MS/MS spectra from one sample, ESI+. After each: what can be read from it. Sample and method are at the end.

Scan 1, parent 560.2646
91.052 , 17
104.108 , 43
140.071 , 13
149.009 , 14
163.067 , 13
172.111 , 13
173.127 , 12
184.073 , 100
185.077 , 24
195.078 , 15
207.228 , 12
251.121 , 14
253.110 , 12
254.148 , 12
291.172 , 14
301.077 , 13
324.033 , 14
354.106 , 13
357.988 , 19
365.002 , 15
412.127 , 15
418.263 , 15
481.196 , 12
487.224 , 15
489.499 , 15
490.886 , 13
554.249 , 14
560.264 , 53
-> Fragments with one fitting formula: 172.111 C12H14N+, 104.108 C5H14NO+. Possible markers: 104.108 (choline). tR 286 s.

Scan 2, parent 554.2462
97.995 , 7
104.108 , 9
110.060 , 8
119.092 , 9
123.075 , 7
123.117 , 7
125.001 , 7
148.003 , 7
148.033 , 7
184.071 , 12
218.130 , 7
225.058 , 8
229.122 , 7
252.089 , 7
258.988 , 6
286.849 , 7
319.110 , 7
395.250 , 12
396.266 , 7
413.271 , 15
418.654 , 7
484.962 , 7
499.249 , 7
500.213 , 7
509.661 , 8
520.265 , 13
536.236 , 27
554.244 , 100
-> Losses from the precursor: H2O to 536.236, 3 H2O to 500.213. Fragments with one fitting formula: 123.117 C9H15+. tR 287 s.

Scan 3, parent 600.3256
93.068 , 10
98.989 , 9
104.109 , 11
125.010 , 10
128.892 , 10
164.079 , 10
184.073 , 100
185.073 , 10
212.127 , 11
243.072 , 9
277.143 , 10 C16H21O4+
284.169 , 9
324.143 , 8 C16H22NO6+
331.120 , 8
334.169 , 10 C19H27O3P+•
348.235 , 8
370.836 , 10
403.145 , 11
410.929 , 8
432.212 , 9 C20H35NO7P+ (C10H16O2 lost)
445.080 , 8
514.988 , 11
523.208 , 8
534.274 , 11 C29H43O7P+•
536.242 , 11
554.260 , 9
564.266 , 8
564.353 , 9
-> Best ion formula, uncertain: C30H51NO9P+. This scan alone may not settle the call. (p = 0.86). tR 290 s.

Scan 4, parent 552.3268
86.097 , 18 C5H12N+
89.017 , 12
104.107 , 29 C5H14NO+
105.075 , 12
116.004 , 12
125.059 , 12 C7H9O2+
131.088 , 12
152.111 , 15
162.053 , 14
168.844 , 16
184.074 , 100
184.106 , 12
209.161 , 16
211.100 , 14 C14H13NO+•
229.071 , 14 C10H13O6+
257.200 , 14
277.159 , 12 C20H21O+
314.211 , 12 C13H33NO5P+
348.128 , 13
354.244 , 12 C23H32NO2+ (C3H19O7P lost)
365.037 , 15
383.160 , 16
391.013 , 14
391.166 , 12
396.084 , 12
489.196 , 12
534.306 , 12
552.335 , 19 C26H51NO9P+ (precursor)
-> Best ion formula, uncertain: C26H51NO9P+. This scan alone may not settle the call. (p = 0.88). tR 300 s.

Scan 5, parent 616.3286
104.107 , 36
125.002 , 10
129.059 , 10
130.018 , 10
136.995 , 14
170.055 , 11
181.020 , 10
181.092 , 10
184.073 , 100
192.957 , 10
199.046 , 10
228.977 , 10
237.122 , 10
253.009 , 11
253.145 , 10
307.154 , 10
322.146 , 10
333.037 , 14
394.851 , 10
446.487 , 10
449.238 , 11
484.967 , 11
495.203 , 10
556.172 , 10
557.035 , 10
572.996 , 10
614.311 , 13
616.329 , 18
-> Fragments with one fitting formula: 170.055 C6H8N3O3+, 104.107 C5H14NO+. Possible markers: 104.107 (choline). tR 310 s.

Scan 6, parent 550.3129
86.098 , 8
104.107 , 17 C5H14NO+
105.110 , 6
109.099 , 5
111.084 , 6
124.999 , 13 C2H6O4P+
126.001 , 6
164.964 , 5
166.058 , 5
174.887 , 5
184.073 , 100
185.082 , 8 C9H13O4+
191.070 , 5 C11H11O3+
211.109 , 5 C8H20O4P+
212.075 , 5
217.048 , 5 C5H14O7P+
224.094 , 5
238.001 , 5
258.114 , 6 C15H16NO3+
258.147 , 5
267.034 , 5
294.215 , 5
313.964 , 6
349.405 , 5
399.855 , 6
402.965 , 5
533.302 , 5
550.317 , 11 C26H49NO9P+ (precursor)
-> A weak lead: PC 18:1;O2, C26H50NO10P, [M+H-H2O]+. (p = 0.57). tR 323 s.

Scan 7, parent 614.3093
73.972 , 9
86.095 , 13
104.105 , 23
124.998 , 10
184.073 , 100
185.077 , 11
197.987 , 9
205.113 , 10
226.021 , 9
226.167 , 9
240.090 , 9
245.184 , 10
257.082 , 10 C15H13O4+
258.126 , 17 C12H21NO3P+
313.123 , 9 C22H17O2+
335.147 , 11
338.197 , 9 C18H28NO5+
367.258 , 9
402.220 , 10 C23H33NO3P+
407.018 , 9
443.133 , 9
472.765 , 11
501.167 , 15
519.179 , 10
555.375 , 9
556.164 , 9
557.156 , 12
580.232 , 12
-> Best ion formula, uncertain: C30H49NO10P+. Class: Glycerophospholipids. (p = 0.57). tR 340 s.

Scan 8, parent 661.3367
135.081 , 64 C9H11O+
136.083 , 13
145.065 , 11 C10H9O+
184.075 , 21
184.098 , 10
209.116 , 100 C12H17O3+
210.119 , 13
234.040 , 9
262.139 , 9
293.166 , 14
293.265 , 9
325.183 , 41
335.214 , 16
357.150 , 10 C24H21O3+
368.115 , 12
369.194 , 12
371.203 , 9
371.231 , 12
407.259 , 14 C27H35O3+
411.122 , 12
419.215 , 9
485.054 , 11
493.256 , 39 C30H37O6+ (C9H12O3 lost)
494.258 , 19
503.268 , 10
532.281 , 10
562.834 , 11
563.343 , 11
-> Best ion formula, uncertain: C39H49O9+. This scan alone may not settle the call. (p = 0.74). tR 374 s.
Ranked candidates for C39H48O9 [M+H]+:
  COC(O)COc1ccc(C(C)(C)c2ccc(OCC(O)COc3ccc(C(C)(C)c4ccc(OCC(O)OC)cc4)cc3)cc2)cc1: 0.12
  CC(C)(c1ccc(OCC(O)CO)cc1)c1ccc(OCC(O)COc2ccc(C(C)(C)c3ccc(OCC(O)CO)cc3)cc2)cc1: 0.12
  none of these: 0.76

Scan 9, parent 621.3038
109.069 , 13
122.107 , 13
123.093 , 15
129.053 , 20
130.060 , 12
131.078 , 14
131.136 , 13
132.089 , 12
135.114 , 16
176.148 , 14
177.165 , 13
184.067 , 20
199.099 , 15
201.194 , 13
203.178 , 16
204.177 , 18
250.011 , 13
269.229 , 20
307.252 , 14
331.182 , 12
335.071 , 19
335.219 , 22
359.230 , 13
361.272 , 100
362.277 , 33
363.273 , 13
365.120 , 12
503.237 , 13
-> Best ion formula, uncertain: C34H46NaO9+. This scan alone may not settle the call. tR 383 s.

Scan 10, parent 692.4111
86.109 , 5
104.103 , 5
117.066 , 5
125.003 , 10
125.026 , 5
132.997 , 5
143.071 , 5 C7H11O3+
183.777 , 5
184.074 , 100
184.106 , 5
185.081 , 8
186.078 , 6
207.062 , 5
294.703 , 5
313.272 , 5 C19H37O3+
331.156 , 6
333.202 , 9
365.215 , 8 C17H33O8+
383.272 , 5 C22H40O3P+
407.294 , 5
459.253 , 6 C23H40O7P+
476.342 , 5
499.334 , 5 C31H48O3P+ (C3H15NO8 lost)
505.871 , 5
556.607 , 6
602.276 , 6
613.051 , 5
642.367 , 10
-> Likely the lipid PC 26:3;O3 (C34H62NO11P, [M+H]+). (p = 0.80). tR 412 s.

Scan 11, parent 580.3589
86.097 , 7 C5H12N+
109.102 , 6
117.068 , 6
125.001 , 10
172.096 , 6 C8H14NO3+
184.074 , 100
185.078 , 19
195.100 , 7
201.087 , 6
215.186 , 8
250.967 , 7
256.868 , 6
281.135 , 6
305.026 , 6
311.177 , 6 C17H28O3P+
318.993 , 6
329.144 , 7
335.213 , 8
341.202 , 6
349.223 , 7
357.174 , 6
397.283 , 7
403.201 , 10
459.232 , 7
501.375 , 6
520.420 , 6
522.549 , 7
578.394 , 6
-> Best ion formula, uncertain: C28H55NO9P+. This scan alone may not settle the call. (p = 0.80). tR 414 s.

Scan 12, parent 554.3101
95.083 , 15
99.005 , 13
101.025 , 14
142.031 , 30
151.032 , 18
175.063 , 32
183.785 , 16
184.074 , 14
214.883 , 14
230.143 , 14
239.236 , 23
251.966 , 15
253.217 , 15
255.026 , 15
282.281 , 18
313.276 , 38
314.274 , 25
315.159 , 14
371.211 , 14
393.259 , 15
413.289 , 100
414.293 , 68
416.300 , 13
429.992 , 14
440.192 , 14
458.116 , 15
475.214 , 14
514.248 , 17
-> Best ion formula, uncertain: C25H49NO10P+. This scan alone may not settle the call. tR 417 s.

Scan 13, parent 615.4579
86.095 , 4
146.979 , 3
184.074 , 4
301.212 , 15 C18H30NaO2+
302.218 , 5
319.223 , 100 C18H32NaO3+
320.228 , 17
321.233 , 4
322.272 , 7
335.188 , 3
435.266 , 7
436.269 , 5
558.158 , 3
559.267 , 8
-> Best ion formula, uncertain: C36H64NaO6+. This scan alone may not settle the call. (p = 0.80). tR 421 s.

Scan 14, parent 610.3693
83.982 , 8
86.099 , 14
99.081 , 10 C6H11O+
104.111 , 8
125.000 , 6 C2H6O4P+
175.145 , 6
184.074 , 100
185.080 , 21
197.116 , 8
201.093 , 9
201.880 , 6
204.055 , 6
251.228 , 7
293.227 , 6 C22H29+
305.047 , 6
313.272 , 9 C19H37O3+
314.270 , 6 C18H36NO3+
319.085 , 6
326.223 , 6
333.254 , 7 C18H38O3P+
354.128 , 8
354.188 , 7
385.708 , 6
531.356 , 7
551.297 , 8 C26H48O10P+ (C3H9N lost)
593.387 , 7
608.347 , 8
610.375 , 7 C29H57NO10P+ (precursor)
-> C29H57NO10P+; most likely C29H56NO10P as [M+H]+. No structure assigned. Class: Glycerophospholipids. (p = 0.77). tR 423 s.

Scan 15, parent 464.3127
96.088 , 8
98.982 , 8
103.077 , 8
107.055 , 8
107.085 , 9 C8H11+
109.102 , 17 C8H13+
121.103 , 9
138.124 , 10
142.024 , 8
155.010 , 14 C3H8O5P+
163.009 , 8
166.161 , 8
173.062 , 8
184.072 , 27
185.079 , 8
229.025 , 8
240.094 , 8
251.080 , 9
292.300 , 100 C20H38N+ (C3H9O6P lost)
293.302 , 44
310.309 , 38 C20H40NO+ (C3H7O5P lost)
311.313 , 13
324.380 , 8
327.286 , 11
331.164 , 8
390.276 , 11 C20H41NO4P+ (C3H6O2 lost)
391.241 , 8
464.310 , 13 C23H47NO6P+ (precursor)
-> C23H47NO6P+; most likely C23H46NO6P as [M+H]+. No structure assigned. Class: Glycerophospholipids. (p = 0.79). tR 426 s.

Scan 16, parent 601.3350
83.891 , 3
86.103 , 3
110.039 , 3
123.116 , 3
155.009 , 12
173.021 , 5 C3H10O6P+
267.266 , 4
305.215 , 3
317.209 , 4
335.075 , 4
341.305 , 100 C21H41O3+
342.306 , 18
343.307 , 7
421.286 , 4 C25H42O3P+ (C2H12O9 lost)
429.320 , 3
-> Likely the lipid LPI 18:0 (C27H53O12P, [M+H]+). This scan alone may not settle the call. (p = 0.70). tR 437 s.

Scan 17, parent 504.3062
101.059 , 11 C5H9O2+
103.043 , 11
135.099 , 8
139.982 , 8
151.083 , 9
172.952 , 8
184.074 , 10
186.170 , 11
189.165 , 8
195.000 , 30
197.018 , 9 C3H11NaO6P+
237.051 , 12
264.950 , 10
313.274 , 9 C19H37O3+ (C4H11NNaO4P lost)
325.175 , 9
327.283 , 10
341.305 , 40 C21H41O3+ (C2H7NNaO4P lost)
341.384 , 9
342.312 , 19
381.304 , 9
382.302 , 10
419.179 , 8
433.159 , 8
443.249 , 18
460.310 , 8
461.261 , 100 C21H43NaO7P+ (C2H5N lost)
462.266 , 19
463.270 , 10
-> A weak lead: LPE 18:0, C23H48NO7P, [M+Na]+. (p = 0.52). tR 446 s.

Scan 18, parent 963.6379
142.034 , 12 C2H8NO6+
184.073 , 65
185.071 , 13
186.086 , 11
240.100 , 11 C8H19NO5P+
294.195 , 11
324.101 , 13
341.303 , 24 C21H41O3+
352.249 , 12 C20H34NO4+
422.277 , 11
449.326 , 12 C27H45O5+
450.275 , 11
464.312 , 20 C23H47NO6P+
481.519 , 12
482.323 , 100 C23H49NO7P+
483.333 , 65
524.366 , 12
526.294 , 11
527.121 , 11
585.275 , 16
620.437 , 12 C32H62NO10+
644.354 , 24 C25H60NO13P2+
661.319 , 12
824.365 , 13
910.550 , 16
914.409 , 11
960.541 , 11
961.529 , 11
-> Best ion formula, uncertain: C46H97N2O14P2+. This scan alone may not settle the call. (p = 0.72). tR 446 s.

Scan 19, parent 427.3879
81.071 , 5
84.080 , 3
85.028 , 5 C4H5O2+
86.097 , 5 C5H12N+
91.121 , 4
109.101 , 3
111.080 , 4 C7H11O+
111.117 , 3
116.987 , 4
124.999 , 12
131.004 , 4
137.133 , 5 C10H17+
140.067 , 4
144.101 , 9
167.046 , 4
177.158 , 3
184.071 , 17
190.022 , 4
203.967 , 3
210.108 , 4
219.159 , 4
241.124 , 4
256.976 , 3
324.326 , 100 C21H42NO+ (C4H9NO2 lost)
324.401 , 3
325.330 , 36
326.330 , 10
392.027 , 3
-> C25H51N2O3+; most likely C25H50N2O3 as [M+H]+. No structure assigned. Class: Carboxylic acids and derivatives. (p = 0.86). tR 449 s.
Ranked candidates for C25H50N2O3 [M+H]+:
  carboxymethyl-dimethyl-[3-(octadecanoylamino)propyl]azanium, CCCCCCCCCCCCCCCCCC(=O)NCCC[N+](C)(C)CC(=O)[O-]: 0.38
  CC(C)CCCCCCCCCCCCCCC(=O)NCCC[N+](C)(C)CC(=O)[O-]: 0.07
  none of these: 0.55

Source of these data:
Sample origin: Mus musculus
Acquired on: maXis
Sample: extract: ethanol-water (9:1); genotype: germ free; health: healthy; sex: female; method: extraction ethanol-water (9:1); C18 positive ESI
Study: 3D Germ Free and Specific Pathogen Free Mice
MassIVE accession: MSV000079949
